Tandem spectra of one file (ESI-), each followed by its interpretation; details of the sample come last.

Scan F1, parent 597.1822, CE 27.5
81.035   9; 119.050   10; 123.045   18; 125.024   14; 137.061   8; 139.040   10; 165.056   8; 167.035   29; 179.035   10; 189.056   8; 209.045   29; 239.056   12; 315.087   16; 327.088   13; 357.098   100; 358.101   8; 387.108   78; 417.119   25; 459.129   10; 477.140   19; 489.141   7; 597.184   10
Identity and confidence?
Losses from the precursor: C6H12O6 to 417.119. [M-H]- of C27H34O15; best candidate, uncertain: Phloretin + C-Hex, C-Hex, O=C(CCc1ccc(O)cc1)c1c(O)c(C2OC(CO)C(O)C(O)C2O)c(O)c(C2OC(CO)C(O)C(O)C2O)c1O.
Candidates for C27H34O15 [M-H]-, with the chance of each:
- Phloretin + C-Hex, C-Hex, O=C(CCc1ccc(O)cc1)c1c(O)c(C2OC(CO)C(O)C(O)C2O)c(O)c(C2OC(CO)C(O)C(O)C2O)c1O: 53%
- none of these: 47%

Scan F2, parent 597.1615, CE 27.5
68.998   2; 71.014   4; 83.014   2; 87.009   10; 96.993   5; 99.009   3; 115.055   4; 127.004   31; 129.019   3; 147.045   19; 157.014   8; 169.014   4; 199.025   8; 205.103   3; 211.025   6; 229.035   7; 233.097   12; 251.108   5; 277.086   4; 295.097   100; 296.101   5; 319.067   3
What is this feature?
By mass alone: 127.004 C5H3O4-, 87.009 C3H3O3-. No confident formula. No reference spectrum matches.

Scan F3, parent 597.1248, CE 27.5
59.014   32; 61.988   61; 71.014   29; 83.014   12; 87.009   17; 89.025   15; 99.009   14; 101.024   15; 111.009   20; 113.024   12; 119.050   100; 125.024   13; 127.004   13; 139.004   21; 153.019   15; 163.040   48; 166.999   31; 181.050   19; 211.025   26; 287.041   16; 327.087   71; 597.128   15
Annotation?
By mass alone: 111.009 C5H3O3-, 71.014 C3H3O2-, 59.014 C2H3O2-. No confident formula. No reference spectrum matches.

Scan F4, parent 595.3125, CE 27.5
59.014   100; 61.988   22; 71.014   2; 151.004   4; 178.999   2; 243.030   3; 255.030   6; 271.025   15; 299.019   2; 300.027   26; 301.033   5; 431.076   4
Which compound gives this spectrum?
Tentative composition C31H47O11-.

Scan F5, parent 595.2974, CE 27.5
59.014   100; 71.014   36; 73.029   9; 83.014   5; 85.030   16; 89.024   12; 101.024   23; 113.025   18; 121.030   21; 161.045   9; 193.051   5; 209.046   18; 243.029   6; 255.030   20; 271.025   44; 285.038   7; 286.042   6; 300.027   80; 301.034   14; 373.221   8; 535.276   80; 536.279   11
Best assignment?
Losses from the precursor: C2H4O2 to 535.276. Tentative composition C27H47O14-.

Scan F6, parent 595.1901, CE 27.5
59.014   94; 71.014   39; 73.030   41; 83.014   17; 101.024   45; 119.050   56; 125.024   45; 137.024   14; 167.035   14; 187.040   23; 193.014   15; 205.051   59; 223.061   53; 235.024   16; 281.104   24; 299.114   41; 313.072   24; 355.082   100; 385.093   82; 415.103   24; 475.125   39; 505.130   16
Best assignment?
By mass alone: 125.024 C6H5O3-, 101.024 C4H5O3-, 59.014 C2H3O2-. No confident formula. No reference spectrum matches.

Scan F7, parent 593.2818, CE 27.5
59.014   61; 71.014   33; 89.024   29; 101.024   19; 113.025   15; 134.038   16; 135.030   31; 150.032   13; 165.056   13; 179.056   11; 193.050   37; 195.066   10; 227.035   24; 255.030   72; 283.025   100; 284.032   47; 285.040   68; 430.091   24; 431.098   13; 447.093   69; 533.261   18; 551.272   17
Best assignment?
Losses from the precursor: C2H2O to 551.272, C2H4O2 to 533.261. Tentative composition C27H45O14-.

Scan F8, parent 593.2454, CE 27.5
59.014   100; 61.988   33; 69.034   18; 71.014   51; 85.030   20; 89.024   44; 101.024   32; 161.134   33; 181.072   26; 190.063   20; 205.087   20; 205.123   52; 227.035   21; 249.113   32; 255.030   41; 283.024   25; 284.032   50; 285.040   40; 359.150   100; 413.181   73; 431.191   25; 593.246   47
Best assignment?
Losses from the precursor: C6H12O6 to 413.181. Tentative composition C26H41O15-.

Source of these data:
Species named by the depositors: Euonymus alatus
MS platform: Q Exactive
Project: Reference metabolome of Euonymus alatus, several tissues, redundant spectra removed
